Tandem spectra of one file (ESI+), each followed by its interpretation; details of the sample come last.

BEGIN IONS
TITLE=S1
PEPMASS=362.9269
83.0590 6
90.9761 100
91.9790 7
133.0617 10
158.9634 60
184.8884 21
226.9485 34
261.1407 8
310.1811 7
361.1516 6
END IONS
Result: Reads as inorganic or metal-containing ion. Confidence 0.80. Retention 6.9 min.

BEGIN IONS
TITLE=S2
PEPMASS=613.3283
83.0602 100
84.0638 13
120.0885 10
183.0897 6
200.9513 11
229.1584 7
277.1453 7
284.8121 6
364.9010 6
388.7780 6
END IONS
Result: Ion formula probably C34H37N12+. A better scan would help confirm this. Confidence 0.73. Retention 6.9 min.
Fragment ions: 277.1453 = C17H17N4+ | 83.0602 = C4H7N2+

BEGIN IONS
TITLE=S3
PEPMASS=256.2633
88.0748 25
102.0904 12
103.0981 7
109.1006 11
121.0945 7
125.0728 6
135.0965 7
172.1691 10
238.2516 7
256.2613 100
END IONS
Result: Precursor loses H2O to 238.2516. Candidate ion formulas, none certain: C16H34NO+ 0.91. Top candidate: [M+H]+ of C16H33NO. If C16H34NO+: peaks explained: 238.2516 C16H32N+, 172.1691 C10H22NO+, 109.1006 C8H13+, 102.0904 C5H12NO+, 88.0748 C4H10NO+. Retention 6.9 min.

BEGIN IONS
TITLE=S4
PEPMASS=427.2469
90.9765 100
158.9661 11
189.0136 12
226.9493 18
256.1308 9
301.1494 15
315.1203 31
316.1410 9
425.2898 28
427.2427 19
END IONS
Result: Ion formula probably C24H36NaO5+. A better scan would help confirm this. Some main peaks are unassigned, so the spectrum may be mixed. Retention 7.0 min.

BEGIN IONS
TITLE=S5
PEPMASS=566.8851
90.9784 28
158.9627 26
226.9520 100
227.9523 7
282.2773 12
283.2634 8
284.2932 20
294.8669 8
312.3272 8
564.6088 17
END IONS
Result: Likely salt cluster ion: C8O8F12Na5+. A better scan would help confirm this. Confidence 0.74. Retention 7.0 min.

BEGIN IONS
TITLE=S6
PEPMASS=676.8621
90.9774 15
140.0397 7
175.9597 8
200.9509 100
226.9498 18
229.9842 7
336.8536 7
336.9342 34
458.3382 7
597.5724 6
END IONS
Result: Reads as inorganic or metal-containing ion. A better scan would help confirm this. Confidence 0.78. Retention 7.0 min.

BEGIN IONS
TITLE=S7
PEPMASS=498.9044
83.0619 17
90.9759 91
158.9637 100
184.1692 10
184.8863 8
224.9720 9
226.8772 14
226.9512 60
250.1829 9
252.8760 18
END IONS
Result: Likely salt cluster ion: C7H3O10F6Na6+. Confidence 0.96. Retention 7.0 min.

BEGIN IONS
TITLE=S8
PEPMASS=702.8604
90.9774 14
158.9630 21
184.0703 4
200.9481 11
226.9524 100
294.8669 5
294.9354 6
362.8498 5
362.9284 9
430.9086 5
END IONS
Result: Likely salt cluster ion: C7H14O21P2Na9+. Confidence 0.82. Retention 7.0 min.

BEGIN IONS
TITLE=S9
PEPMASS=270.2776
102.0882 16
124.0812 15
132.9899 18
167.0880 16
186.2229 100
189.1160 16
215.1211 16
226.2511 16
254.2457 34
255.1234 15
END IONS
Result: Ion formula probably C17H36NO+. A better scan would help confirm this. Retention 7.0 min.

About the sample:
Sample origin: Cutibacterium acnes
Instrument: maXis
Preparation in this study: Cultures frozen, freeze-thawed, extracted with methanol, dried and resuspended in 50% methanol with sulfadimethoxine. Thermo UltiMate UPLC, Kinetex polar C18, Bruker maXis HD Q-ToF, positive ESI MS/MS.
This injection: material: bacterial culture; extract: methanol; time: 72 h anaerobic incubation; medium: reinforced clostridial medium with bile salts; method: polar C18 reverse phase, positive ESI, maXis Q-ToF; strain: Propionibacterium acnes HL036PA3
Project: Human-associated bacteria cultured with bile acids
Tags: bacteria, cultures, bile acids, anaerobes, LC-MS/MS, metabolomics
